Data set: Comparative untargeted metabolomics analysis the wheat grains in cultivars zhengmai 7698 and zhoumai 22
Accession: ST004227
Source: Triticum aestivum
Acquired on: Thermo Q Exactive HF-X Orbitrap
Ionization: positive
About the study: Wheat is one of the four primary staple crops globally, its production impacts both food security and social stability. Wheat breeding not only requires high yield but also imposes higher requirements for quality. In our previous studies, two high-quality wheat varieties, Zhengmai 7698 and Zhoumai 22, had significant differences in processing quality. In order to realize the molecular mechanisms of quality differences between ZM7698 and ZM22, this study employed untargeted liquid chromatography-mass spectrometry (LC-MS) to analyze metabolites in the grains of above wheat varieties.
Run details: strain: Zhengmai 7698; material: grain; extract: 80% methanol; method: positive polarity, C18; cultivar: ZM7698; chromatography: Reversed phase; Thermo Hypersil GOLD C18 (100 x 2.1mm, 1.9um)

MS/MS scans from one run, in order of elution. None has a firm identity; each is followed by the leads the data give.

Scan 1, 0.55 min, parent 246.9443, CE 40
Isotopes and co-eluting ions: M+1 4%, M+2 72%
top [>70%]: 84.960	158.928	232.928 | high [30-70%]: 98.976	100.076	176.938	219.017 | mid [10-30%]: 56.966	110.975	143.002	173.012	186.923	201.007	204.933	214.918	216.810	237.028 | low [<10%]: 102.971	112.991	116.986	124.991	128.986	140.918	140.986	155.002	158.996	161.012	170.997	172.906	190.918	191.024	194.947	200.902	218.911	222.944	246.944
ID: Likely inorganic or metal-containing ion. Estimated probability 0.80.

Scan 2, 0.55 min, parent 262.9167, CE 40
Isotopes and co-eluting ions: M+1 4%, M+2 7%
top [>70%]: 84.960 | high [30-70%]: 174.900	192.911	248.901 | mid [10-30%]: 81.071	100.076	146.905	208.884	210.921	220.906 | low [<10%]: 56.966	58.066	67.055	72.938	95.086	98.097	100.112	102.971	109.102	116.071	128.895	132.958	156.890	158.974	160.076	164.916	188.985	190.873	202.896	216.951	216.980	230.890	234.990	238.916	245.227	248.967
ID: Likely inorganic or metal-containing ion. Estimated probability 0.80.

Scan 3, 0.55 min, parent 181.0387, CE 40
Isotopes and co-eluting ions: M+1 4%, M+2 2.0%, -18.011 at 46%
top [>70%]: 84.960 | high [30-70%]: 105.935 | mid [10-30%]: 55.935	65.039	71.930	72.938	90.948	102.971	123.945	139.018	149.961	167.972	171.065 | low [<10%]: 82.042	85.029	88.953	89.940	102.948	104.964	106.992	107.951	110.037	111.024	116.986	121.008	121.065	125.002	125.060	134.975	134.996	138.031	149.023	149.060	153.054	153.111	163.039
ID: Likely metal adduct ion. Estimated probability 0.55.

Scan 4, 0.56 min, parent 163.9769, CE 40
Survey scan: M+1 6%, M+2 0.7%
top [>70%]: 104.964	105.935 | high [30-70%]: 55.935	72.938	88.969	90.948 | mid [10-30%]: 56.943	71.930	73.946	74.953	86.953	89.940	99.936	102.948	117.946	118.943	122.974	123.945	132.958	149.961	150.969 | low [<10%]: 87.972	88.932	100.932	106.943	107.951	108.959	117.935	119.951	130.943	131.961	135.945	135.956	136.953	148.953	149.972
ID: Likely inorganic or metal-containing ion. Estimated probability 0.80.

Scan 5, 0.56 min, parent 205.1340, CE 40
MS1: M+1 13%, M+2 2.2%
top [>70%]: 205.133 [C12H17N2O+ (precursor)] | mid [10-30%]: 58.066 [C3H8N+ loss of C9H9NO] | low [<10%]: 51.941	83.931	84.960	102.948	108.081	114.948	127.956	132.959	145.967	146.060	158.997	159.080 [C11H11O+ loss of CH6N2]	159.946	163.977	177.007	177.957	190.998	191.972
ID: Best ion formula, uncertain: C12H17N2O+. This spectrum alone may not be enough to confirm it. Estimated probability 0.78.
Chance of each structure for C12H16N2O [M+H]+: N-Methylcytisine, CN1CC2CC(C1)c1cccc(=O)n1C2 (0.36); something else (0.64)

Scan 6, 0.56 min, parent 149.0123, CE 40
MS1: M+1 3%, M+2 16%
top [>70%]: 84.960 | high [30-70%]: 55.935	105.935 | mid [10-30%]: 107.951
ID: Likely inorganic or metal-containing ion. Estimated probability 0.65.

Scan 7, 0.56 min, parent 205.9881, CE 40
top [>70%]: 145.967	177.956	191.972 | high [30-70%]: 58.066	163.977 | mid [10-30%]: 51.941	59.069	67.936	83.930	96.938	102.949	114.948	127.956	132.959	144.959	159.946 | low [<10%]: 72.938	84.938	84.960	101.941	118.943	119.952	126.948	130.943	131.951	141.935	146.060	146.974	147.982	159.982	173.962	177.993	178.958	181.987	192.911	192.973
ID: Likely inorganic or metal-containing ion. Estimated probability 0.80.

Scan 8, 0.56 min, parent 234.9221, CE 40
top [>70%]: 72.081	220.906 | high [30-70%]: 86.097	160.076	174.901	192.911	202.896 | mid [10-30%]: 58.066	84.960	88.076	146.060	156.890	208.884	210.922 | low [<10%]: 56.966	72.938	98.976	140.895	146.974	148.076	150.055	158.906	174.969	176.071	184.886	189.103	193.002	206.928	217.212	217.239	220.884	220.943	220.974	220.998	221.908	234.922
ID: Likely inorganic or metal-containing ion. Estimated probability 0.80. The spectrum may be mixed.

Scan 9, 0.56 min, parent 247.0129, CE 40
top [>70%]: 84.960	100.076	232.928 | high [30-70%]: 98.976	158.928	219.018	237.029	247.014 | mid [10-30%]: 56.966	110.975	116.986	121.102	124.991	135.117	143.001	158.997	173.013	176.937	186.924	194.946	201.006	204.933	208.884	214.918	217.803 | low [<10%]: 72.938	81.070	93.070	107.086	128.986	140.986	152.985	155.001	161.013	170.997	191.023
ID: Likely inorganic or metal-containing ion. This scan alone may not settle the call. Estimated probability 0.78. The spectrum may be mixed.

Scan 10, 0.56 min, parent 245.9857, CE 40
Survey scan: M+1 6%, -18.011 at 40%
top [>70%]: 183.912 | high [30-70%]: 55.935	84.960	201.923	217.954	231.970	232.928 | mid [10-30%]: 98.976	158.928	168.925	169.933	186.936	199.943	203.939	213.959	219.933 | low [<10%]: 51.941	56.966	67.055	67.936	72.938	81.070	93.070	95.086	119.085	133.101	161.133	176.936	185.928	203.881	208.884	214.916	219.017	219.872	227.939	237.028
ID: Likely inorganic or metal-containing ion. Estimated probability 0.80.

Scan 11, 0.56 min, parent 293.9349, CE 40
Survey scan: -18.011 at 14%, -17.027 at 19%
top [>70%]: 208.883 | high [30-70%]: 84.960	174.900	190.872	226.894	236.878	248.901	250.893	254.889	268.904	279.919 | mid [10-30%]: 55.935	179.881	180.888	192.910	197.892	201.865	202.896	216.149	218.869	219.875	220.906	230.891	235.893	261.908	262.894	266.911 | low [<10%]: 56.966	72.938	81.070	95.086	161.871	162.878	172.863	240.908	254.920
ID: Likely inorganic or metal-containing ion. Estimated probability 0.80.

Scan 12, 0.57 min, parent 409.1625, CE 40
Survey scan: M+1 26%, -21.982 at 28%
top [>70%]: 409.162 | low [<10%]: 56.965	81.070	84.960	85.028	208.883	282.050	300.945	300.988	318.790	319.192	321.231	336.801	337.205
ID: Best ion formula, uncertain: C22H26NaO6+. This ion alone may not settle the call.

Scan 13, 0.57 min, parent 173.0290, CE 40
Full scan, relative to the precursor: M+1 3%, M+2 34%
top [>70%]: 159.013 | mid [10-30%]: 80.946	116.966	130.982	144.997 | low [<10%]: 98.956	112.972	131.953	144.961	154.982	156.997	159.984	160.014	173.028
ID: Reads as magnesium adduct ion (MgC4H6N4ONa+). Estimated probability 0.83.

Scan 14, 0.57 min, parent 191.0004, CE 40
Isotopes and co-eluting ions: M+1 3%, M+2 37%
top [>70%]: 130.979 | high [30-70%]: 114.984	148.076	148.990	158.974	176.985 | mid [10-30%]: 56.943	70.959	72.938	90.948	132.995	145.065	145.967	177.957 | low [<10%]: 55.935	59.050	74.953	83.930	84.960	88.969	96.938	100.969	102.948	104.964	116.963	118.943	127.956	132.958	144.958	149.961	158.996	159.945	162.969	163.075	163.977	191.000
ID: Likely inorganic or metal-containing ion. Estimated probability 0.80.

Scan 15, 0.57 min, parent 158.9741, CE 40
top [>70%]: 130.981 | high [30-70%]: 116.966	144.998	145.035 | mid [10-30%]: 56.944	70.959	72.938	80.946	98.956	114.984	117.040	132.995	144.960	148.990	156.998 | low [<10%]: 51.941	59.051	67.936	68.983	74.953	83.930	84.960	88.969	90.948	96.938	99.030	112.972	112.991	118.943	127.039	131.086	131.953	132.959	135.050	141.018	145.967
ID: Likely inorganic or metal-containing ion. Estimated probability 0.80. The spectrum may be mixed.

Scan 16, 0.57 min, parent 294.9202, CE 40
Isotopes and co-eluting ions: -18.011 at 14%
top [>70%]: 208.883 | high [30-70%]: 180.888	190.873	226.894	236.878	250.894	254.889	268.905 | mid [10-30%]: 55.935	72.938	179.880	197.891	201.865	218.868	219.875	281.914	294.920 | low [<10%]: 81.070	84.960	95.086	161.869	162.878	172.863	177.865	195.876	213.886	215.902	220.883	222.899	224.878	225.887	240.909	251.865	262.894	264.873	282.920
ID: Likely inorganic or metal-containing ion. Estimated probability 0.80.
